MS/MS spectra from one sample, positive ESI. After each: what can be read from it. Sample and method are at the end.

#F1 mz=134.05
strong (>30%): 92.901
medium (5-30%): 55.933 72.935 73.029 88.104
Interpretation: Likely inorganic or metal-containing ion. A better scan would help confirm this. Elutes at 2.3 min.

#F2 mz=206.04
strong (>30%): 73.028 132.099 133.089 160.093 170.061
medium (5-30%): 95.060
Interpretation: Likely inorganic or metal-containing ion. A better scan would help confirm this. Elutes at 2.3 min.

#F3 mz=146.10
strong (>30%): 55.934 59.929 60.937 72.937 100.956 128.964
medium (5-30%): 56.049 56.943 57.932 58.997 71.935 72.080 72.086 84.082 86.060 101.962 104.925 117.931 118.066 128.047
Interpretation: Likely inorganic or metal-containing ion. A better scan would help confirm this. Elutes at 2.3 min.

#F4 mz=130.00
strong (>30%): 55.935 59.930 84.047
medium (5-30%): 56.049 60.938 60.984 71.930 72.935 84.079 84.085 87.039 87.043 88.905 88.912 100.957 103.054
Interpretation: Likely inorganic or metal-containing ion. Elutes at 2.3 min.

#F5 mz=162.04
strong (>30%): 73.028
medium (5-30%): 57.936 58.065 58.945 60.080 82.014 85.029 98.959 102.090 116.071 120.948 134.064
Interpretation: By mass alone: 73.028 C3H5O2+, 58.065 C3H8N+. Elutes at 2.3 min.

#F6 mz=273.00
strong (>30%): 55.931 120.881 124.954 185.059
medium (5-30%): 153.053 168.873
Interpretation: Likely inorganic or metal-containing ion. A better scan would help confirm this. Elutes at 2.3 min.

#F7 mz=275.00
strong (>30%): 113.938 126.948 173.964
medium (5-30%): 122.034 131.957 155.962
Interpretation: Likely inorganic or metal-containing ion. A better scan would help confirm this. Elutes at 2.3 min.

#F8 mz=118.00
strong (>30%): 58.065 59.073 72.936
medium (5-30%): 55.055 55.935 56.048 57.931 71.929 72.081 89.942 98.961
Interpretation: Likely inorganic or metal-containing ion. Elutes at 2.3 min.

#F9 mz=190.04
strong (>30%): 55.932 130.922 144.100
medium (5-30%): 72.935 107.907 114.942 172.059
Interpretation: Likely inorganic or metal-containing ion. A better scan would help confirm this. Elutes at 2.3 min.

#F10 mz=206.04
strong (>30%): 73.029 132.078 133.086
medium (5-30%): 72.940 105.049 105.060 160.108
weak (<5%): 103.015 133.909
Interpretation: Likely inorganic or metal-containing ion. A better scan would help confirm this. Elutes at 2.3 min.

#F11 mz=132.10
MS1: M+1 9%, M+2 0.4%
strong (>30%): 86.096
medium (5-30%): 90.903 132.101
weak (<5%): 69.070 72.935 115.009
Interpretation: By mass alone: 86.096 C5H12N+. Commonly read as 86.096 (leucine or isoleucine immonium), though other structures fit. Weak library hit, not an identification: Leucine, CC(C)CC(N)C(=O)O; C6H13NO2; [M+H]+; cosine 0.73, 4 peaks. Elutes at 2.3 min.

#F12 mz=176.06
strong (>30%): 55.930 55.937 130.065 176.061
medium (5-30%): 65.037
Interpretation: Likely inorganic or metal-containing ion. A better scan would help confirm this. Elutes at 2.3 min.

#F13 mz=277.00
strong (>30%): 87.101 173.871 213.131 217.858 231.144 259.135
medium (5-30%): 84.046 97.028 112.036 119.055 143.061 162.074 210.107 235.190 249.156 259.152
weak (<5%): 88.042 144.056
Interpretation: Likely inorganic or metal-containing ion. A better scan would help confirm this. Elutes at 2.3 min.

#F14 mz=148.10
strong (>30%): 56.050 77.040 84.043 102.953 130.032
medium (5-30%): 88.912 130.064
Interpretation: Likely inorganic or metal-containing ion. A better scan would help confirm this. Elutes at 2.3 min.

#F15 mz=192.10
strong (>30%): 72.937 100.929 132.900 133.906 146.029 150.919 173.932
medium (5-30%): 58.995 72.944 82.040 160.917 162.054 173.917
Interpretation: Likely inorganic or metal-containing ion. A better scan would help confirm this. Elutes at 2.3 min.

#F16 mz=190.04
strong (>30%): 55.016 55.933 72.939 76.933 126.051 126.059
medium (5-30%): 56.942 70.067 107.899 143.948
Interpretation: Likely inorganic or metal-containing ion. A better scan would help confirm this. Elutes at 2.3 min.

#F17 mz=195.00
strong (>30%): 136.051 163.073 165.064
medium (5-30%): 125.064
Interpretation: Likely inorganic or metal-containing ion. A better scan would help confirm this. Elutes at 2.3 min.

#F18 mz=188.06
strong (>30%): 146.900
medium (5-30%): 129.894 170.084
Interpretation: Likely inorganic or metal-containing ion. A better scan would help confirm this. Elutes at 2.3 min.

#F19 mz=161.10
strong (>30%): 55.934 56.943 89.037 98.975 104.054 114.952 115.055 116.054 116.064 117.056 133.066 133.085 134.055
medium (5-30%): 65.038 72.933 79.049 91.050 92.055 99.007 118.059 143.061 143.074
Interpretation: Likely inorganic or metal-containing ion. A better scan would help confirm this. Elutes at 2.3 min.

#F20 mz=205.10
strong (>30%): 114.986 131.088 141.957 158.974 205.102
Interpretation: Likely inorganic or metal-containing ion. A better scan would help confirm this. Elutes at 2.3 min.

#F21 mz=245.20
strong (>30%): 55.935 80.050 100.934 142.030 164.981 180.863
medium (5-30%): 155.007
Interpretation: Likely inorganic or metal-containing ion. A better scan would help confirm this. Elutes at 2.3 min.

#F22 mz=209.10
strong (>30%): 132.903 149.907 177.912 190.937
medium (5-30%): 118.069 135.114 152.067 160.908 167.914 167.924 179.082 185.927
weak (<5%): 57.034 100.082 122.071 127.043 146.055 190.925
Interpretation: Likely inorganic or metal-containing ion. Elutes at 2.3 min.

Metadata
Organism: Mus musculus
Instrument: ABI Sciex 5600 TripleTOF
This injection: genotype: Ahr heterozygous (Ahr+/-); material: serum; treatment: none (chow diet); chromatography: Reversed phase; ACQUITY UPLC BEH C18 (100 x 2.1mm,1.7um)
Study: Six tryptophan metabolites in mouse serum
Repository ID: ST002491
